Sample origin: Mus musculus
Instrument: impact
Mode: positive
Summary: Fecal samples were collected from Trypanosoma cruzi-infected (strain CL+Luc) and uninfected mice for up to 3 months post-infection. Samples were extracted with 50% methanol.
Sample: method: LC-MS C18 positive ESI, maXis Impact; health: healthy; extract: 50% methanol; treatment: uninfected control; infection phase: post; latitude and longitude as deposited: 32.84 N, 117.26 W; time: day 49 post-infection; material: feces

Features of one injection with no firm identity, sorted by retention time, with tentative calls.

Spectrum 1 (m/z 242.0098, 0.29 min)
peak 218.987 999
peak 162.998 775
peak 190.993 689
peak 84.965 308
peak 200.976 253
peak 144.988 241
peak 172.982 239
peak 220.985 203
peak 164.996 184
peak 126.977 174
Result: Likely inorganic or metal-containing ion. Confidence 0.80.

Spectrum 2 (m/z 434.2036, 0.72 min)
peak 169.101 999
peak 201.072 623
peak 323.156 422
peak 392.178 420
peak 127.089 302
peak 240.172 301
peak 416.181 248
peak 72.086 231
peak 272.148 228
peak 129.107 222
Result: Neutral losses: C6H10O5 to 272.148. Small ions: 127.089 C6H11N2O+.

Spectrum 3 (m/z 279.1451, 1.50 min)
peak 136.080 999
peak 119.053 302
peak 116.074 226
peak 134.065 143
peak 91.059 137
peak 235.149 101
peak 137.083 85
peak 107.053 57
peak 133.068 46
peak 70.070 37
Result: Best ion formula, uncertain: C12H23O7+. The call may need more than this one scan. Much of the strong signal is not assigned to this ion.

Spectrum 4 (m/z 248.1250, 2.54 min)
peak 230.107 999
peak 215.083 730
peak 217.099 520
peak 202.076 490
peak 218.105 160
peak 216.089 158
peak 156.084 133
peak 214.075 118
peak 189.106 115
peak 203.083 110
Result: Likely metal adduct ion. Confidence 0.51.

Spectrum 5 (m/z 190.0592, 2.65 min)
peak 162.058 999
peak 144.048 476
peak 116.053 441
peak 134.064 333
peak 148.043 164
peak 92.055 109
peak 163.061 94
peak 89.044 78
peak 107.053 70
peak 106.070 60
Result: Probably not a sample metabolite as such: aluminium adduct ion, AlC10H11O2+. Confidence 0.58.

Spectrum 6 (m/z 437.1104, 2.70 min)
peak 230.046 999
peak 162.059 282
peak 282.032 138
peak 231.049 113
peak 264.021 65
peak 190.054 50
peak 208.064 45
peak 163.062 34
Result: No confident match or formula.

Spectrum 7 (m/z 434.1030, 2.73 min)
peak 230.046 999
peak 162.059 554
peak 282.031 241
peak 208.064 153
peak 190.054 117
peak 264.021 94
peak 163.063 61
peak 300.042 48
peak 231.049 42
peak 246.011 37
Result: Tentative formulas, best first: C19H20N3O7S+ (98% of fragment height).

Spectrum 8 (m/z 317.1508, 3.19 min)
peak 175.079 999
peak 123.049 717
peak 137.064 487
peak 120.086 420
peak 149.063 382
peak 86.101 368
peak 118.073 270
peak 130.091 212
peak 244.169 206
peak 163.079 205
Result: No confident match or formula.

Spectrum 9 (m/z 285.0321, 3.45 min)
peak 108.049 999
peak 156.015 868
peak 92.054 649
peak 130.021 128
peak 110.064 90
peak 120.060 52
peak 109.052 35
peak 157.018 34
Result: Tentative formulas, best first: C7H14N2O6PS+ (84% of fragment height).

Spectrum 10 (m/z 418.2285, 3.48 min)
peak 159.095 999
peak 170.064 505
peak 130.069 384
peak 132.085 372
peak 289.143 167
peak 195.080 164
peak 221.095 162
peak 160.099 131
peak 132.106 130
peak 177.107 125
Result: Best ion formula, uncertain: C17H32N5O7+. The call may need more than this one scan.

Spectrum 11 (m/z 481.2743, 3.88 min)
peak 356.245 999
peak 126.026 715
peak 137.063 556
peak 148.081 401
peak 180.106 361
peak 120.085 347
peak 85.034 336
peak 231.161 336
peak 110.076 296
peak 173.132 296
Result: No confident match or formula.

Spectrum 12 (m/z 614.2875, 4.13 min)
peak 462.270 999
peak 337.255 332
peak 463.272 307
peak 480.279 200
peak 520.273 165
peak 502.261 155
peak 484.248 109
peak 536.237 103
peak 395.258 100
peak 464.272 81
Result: Tentatively 3-Sulfocholyltaurine, CC(CCC(=O)NCCS(=O)(=O)O)C1CCC2C3C(O)CC4CC(OS(=O)(=O)O)CCC4(C)C3CC(O)C12C or a related isomer (C26H45NO10S2, [M+NH4]+). What was isolated is the M+1 isotope of that ion. Confidence 0.50.

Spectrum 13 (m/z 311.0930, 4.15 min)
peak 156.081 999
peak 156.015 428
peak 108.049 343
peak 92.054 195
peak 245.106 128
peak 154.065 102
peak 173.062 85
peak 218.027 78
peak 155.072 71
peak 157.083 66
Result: No confident match or formula.

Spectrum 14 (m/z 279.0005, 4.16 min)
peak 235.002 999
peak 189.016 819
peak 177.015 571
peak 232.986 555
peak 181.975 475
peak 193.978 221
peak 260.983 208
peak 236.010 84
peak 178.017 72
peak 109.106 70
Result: Likely metal adduct ion. Confidence 0.65.

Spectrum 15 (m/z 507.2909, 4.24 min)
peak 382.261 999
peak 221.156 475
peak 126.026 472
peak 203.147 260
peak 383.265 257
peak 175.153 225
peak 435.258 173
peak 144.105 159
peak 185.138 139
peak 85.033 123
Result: Tentative formulas, best first: C27H43N2O5S+ (81% of fragment height).

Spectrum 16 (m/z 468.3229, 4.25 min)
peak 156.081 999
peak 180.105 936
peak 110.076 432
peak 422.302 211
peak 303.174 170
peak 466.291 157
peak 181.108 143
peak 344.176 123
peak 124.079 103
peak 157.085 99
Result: Best ion formula, uncertain: C28H42N3O3+. This scan alone may not settle the call.

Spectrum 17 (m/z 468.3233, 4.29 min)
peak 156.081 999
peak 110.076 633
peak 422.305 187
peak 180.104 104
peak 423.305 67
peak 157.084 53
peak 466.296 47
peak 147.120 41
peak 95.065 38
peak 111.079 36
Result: Tentatively CCC=CCC=CCC=CCC=CCC=CCCCCCC(=O)NC(Cc1ncc[nH]1)C(=O)O or a related isomer (C28H41N3O3, [M+H]+). This scan alone may not settle the call. Confidence 0.63.
Peak formulas, by exact mass: m/z 156.081 C11H10N+; m/z 180.104 C10H14NO2+; m/z 423.305 C27H39N2O2+ (CH3NO lost)
Candidates for C28H41N3O3 [M+H]+, with the chance of each: CCC=CCC=CCC=CCC=CCC=CCCCCCC(=O)NC(Cc1ncc[nH]1)C(=O)O, p=0.21; other, p=0.79

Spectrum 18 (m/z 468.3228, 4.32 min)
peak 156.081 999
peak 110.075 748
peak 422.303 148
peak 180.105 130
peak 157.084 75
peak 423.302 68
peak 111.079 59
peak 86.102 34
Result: Best ion formula, uncertain: C28H42N3O3+. This scan alone may not settle the call.

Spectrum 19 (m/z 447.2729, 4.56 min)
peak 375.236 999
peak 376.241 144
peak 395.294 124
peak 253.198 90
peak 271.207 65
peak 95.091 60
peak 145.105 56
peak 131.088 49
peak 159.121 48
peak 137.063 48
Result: Best ion formula, uncertain: C24H40NaO6+. Another ion of the same compound would help confirm this. Much of the strong signal is not assigned to this ion.

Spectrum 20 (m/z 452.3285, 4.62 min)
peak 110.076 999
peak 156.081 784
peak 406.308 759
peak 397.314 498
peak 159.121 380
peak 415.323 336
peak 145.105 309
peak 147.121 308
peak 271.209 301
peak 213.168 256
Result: No confident match or formula.

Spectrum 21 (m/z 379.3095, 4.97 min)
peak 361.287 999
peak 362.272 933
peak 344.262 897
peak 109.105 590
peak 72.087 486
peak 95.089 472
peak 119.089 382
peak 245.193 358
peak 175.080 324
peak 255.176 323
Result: Unknown.

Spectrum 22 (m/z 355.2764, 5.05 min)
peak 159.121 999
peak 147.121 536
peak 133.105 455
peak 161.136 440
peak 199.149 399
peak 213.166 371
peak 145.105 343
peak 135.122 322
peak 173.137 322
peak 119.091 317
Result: Tentative formulas, best first: C20H39N2OS+ (63% of fragment height).

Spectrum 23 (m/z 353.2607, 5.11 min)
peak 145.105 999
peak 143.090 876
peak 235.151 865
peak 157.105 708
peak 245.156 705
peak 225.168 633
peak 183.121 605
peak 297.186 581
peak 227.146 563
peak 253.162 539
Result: Tentative formulas, best first: C20H37N2OS+ (76% of fragment height).

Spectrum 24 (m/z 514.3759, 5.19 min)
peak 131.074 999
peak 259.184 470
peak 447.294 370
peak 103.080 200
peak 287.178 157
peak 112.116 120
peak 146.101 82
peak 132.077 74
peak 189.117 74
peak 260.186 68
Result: Best ion formula, uncertain: C28H52NO7+.

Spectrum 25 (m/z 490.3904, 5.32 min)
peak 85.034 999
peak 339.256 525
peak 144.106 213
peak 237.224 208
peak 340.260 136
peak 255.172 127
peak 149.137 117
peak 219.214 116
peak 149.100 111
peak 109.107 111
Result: Best ion formula, uncertain: C30H52NO4+. This scan alone may not settle the call.

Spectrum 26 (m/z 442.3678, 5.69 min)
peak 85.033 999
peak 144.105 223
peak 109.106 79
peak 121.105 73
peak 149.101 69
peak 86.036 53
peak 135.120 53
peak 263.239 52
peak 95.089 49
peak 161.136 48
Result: Best ion formula, uncertain: C29H48NO2+. Another ion of the same compound would help confirm this.

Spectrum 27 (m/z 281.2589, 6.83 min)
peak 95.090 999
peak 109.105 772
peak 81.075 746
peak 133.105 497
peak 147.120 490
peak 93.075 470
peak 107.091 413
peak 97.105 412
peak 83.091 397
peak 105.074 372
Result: No annotation.

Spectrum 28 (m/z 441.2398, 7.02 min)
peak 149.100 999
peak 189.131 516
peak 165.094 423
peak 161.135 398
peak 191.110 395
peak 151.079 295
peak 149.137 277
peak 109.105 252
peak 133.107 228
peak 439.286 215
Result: Best ion formula, uncertain: C20H33N4O7+. The call may need more than this one scan.

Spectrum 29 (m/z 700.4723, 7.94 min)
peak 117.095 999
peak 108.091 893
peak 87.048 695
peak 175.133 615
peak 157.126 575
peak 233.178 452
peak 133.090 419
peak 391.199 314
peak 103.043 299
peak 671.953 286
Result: Unknown.

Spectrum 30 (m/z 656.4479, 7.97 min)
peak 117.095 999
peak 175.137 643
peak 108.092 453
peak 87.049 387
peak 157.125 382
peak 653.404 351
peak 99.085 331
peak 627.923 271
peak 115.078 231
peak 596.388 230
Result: Small ions: 157.125 C9H17O2+.
